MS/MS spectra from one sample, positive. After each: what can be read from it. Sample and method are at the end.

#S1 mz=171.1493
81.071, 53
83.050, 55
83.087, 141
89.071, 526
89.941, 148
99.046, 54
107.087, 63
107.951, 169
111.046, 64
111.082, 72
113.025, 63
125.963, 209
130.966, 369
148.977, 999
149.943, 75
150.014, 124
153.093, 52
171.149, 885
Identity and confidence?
Tentative composition C9H19N2O+. Some main peaks are unassigned, so the spectrum may be mixed. Retention time: 0.9 min.

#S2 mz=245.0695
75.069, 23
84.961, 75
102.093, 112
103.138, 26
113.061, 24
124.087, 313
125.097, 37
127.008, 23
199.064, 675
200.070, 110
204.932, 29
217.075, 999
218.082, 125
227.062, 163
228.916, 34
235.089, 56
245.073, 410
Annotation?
Likely metal adduct ion. Retention time: 1.0 min.

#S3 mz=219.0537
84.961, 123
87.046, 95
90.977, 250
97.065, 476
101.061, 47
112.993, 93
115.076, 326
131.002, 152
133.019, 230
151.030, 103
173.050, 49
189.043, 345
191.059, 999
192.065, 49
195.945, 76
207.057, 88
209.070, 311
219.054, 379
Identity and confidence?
Reads as iron adduct ion (FeC5H15N4O2+). Retention time: 0.7 min.

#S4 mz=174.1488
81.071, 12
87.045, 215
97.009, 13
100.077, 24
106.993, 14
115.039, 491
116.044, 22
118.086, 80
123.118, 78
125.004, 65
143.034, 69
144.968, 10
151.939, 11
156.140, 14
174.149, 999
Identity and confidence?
Likely formula C9H19NO2 ([M+H]+, ion C9H20NO2+). Retention time: 0.7 min.

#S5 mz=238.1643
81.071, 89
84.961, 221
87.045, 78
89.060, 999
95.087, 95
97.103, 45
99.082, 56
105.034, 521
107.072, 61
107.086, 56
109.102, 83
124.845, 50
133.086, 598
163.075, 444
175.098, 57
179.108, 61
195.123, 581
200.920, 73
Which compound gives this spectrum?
Tentative composition C10H24NO5+. Another ion of the same compound would help confirm this. Retention time: 0.8 min.
Fragment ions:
195.123 C8H19O5+ (C2H5N lost)
175.098 C8H15O4+ (C2H9NO lost)
133.086 C6H13O3+
107.086 C8H11+
105.034 C7H5O+
89.060 C4H9O2+
81.071 C6H9+

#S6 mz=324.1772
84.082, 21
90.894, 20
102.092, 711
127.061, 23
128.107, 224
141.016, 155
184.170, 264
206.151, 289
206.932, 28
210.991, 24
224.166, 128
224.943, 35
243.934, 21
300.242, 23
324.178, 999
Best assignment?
Tentatively CC1(C)CC(OC(=O)CCC(=O)O)CC(C)(C)N1CCO (C15H27NO5, [M+Na]+). Retention time: 0.8 min.
Chance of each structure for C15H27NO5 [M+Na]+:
CC1(C)CC(OC(=O)CCC(=O)O)CC(C)(C)N1CCO: 0.52
other: 0.48
Fragment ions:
324.178 C15H27NNaO5+ (precursor)
224.166 C13H22NO2+
206.151 C11H21NNaO+
184.170 C11H22NO+
141.016 C4H6NaO4+
128.107 C7H14NO+
102.092 C5H12NO+

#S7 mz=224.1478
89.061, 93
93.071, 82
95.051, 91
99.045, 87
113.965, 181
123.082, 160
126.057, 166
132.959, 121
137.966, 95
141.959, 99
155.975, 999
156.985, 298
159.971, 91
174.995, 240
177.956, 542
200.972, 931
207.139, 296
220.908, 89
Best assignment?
Likely inorganic or metal-containing ion. Retention time: 0.7 min.

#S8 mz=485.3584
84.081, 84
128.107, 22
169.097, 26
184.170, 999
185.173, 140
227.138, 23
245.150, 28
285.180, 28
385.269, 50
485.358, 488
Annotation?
Tentative composition C26H49N2O6+. Retention time: 0.7 min.
Chance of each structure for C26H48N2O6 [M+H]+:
CC1(C)CC(O)CC(C)(C)N1CCOC(=O)CCC(=O)OCCN1C(C)(C)CC(O)CC1(C)C (in silico): 0.16
other: 0.84
Fragment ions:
485.358 C26H49N2O6+ (precursor)
385.269 C20H37N2O5+
184.170 C11H22NO+
84.081 C5H10N+

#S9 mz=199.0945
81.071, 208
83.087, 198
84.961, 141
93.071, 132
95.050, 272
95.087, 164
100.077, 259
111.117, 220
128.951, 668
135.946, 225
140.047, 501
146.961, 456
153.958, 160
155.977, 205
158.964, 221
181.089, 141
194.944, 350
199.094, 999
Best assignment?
Tentative composition C8H16NaO4+. Another ion of the same compound would help confirm this. Some main peaks are unassigned, so the spectrum may be mixed. Retention time: 1.0 min.

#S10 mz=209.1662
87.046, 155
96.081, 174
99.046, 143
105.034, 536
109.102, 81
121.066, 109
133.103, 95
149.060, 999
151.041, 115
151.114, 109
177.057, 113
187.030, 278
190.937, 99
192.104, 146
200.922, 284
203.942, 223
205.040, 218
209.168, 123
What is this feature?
By mass alone: 109.102 C8H13+, 96.081 C6H10N+. Formula: undetermined. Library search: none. Retention time: 1.0 min.

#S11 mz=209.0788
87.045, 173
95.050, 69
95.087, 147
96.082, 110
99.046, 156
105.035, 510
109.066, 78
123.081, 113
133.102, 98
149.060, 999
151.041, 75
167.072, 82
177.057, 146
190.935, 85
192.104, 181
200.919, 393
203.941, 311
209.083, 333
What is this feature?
Tentative composition C9H14NaO4+. A better scan would help confirm this. Retention time: 0.9 min.

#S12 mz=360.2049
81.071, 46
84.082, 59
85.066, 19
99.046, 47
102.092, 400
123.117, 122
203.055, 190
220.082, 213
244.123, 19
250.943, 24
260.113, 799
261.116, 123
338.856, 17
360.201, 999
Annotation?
By mass alone: 102.092 C5H12NO+. Formula: undetermined. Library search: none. Retention time: 1.0 min.

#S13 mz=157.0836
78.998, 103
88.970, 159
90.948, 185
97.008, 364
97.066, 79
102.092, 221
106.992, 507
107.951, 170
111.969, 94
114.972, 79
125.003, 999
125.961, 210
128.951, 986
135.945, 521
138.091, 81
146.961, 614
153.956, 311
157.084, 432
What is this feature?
Tentative composition C6H14NaO3+. The call may need more than this one scan. Some main peaks are unassigned, so the spectrum may be mixed. Retention time: 0.9 min.

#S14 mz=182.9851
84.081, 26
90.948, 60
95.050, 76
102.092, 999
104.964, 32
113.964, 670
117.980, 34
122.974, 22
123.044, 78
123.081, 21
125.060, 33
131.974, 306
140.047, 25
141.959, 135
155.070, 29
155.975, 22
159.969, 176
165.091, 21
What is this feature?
Reads as iron adduct ion (FeC5H7N2O2+). Retention time: 0.7 min.

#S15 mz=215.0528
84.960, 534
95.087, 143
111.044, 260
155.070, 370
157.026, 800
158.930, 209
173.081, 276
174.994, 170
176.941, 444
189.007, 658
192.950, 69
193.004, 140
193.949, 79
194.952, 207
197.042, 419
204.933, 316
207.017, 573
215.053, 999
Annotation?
Tentative composition C7H12NaO6+. May be an in-source fragment. Some main peaks are unassigned, so the spectrum may be mixed. Retention time: 0.7 min.

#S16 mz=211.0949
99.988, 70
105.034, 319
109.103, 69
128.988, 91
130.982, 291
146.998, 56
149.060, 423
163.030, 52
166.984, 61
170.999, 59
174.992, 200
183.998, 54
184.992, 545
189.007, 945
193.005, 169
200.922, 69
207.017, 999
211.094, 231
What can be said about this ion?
Tentative composition C9H16NaO4+. A better scan would help confirm this. Some main peaks are unassigned, so the spectrum may be mixed. Retention time: 0.7 min.

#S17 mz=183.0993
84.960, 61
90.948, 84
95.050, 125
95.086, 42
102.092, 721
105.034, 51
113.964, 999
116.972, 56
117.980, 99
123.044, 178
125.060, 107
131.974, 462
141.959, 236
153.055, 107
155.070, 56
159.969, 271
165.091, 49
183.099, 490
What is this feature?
Tentative composition C6H11N6O+. A better scan would help confirm this. Some main peaks are unassigned, so the spectrum may be mixed. Retention time: 0.9 min.

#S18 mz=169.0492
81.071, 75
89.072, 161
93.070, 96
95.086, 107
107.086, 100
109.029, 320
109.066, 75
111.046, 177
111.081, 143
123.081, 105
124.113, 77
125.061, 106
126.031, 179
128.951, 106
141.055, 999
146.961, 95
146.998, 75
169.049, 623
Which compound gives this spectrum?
Likely formula C8H8O4 ([M+H]+, ion C8H9O4+). Retention time: 0.8 min.
Fragment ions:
169.049 C8H9O4+ (precursor)
141.055 C7H9O3+ (CO lost)
126.031 C6H6O3+•
109.029 C6H5O2+ (C2H4O2 lost)

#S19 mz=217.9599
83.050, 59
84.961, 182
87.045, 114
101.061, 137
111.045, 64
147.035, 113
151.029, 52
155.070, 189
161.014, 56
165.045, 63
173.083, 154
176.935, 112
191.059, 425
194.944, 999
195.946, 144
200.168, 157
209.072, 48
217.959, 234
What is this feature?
Likely inorganic or metal-containing ion. Retention time: 0.9 min.

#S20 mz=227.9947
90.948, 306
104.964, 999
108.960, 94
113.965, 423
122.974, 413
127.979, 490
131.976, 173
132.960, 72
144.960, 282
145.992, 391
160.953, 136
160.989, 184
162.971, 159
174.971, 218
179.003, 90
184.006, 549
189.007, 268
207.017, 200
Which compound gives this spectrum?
Likely inorganic or metal-containing ion. Retention time: 0.7 min.

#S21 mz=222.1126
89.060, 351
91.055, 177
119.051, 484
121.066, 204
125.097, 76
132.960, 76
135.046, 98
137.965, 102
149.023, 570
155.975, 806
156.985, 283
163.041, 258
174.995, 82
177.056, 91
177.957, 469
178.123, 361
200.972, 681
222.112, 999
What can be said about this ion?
Tentative composition C12H16NO3+. Some main peaks are unassigned, so the spectrum may be mixed. Retention time: 1.0 min.

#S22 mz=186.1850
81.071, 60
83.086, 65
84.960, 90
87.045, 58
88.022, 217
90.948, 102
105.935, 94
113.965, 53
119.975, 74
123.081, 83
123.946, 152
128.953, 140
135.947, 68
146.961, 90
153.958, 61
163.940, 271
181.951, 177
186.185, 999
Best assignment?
Likely inorganic or metal-containing ion. Retention time: 0.9 min.

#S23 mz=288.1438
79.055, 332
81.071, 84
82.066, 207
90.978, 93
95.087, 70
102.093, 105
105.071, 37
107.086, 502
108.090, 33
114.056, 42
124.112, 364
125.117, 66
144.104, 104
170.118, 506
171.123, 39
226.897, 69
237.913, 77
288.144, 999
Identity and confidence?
Likely formula C13H21NO6 ([M+H]+, ion C13H22NO6+). A better scan would help confirm this. Retention time: 0.8 min.
Fragment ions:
288.144 C13H22NO6+ (precursor)
170.118 C9H16NO2+
124.112 C8H14N+
114.056 C5H8NO2+
107.086 C8H11+
82.066 C5H8N+
79.055 C6H7+

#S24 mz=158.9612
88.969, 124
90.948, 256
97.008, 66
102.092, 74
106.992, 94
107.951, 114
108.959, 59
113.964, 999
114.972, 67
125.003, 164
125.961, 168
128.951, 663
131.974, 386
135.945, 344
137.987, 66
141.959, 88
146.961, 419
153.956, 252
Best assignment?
Likely inorganic or metal-containing ion. Retention time: 0.8 min.

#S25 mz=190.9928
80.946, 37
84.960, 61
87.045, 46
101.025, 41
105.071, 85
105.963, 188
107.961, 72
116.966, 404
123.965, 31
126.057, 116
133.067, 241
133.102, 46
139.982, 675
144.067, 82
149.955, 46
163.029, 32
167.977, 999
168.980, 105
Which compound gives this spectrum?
Likely inorganic or metal-containing ion. Retention time: 0.9 min.

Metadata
Listed for the study as a whole: Homo sapiens, environmental samples
Instrument: Orbitrap (Q-Exactive)
Study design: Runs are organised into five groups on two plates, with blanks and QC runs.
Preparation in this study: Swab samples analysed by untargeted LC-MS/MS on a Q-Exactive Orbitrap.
Material: swab
MassIVE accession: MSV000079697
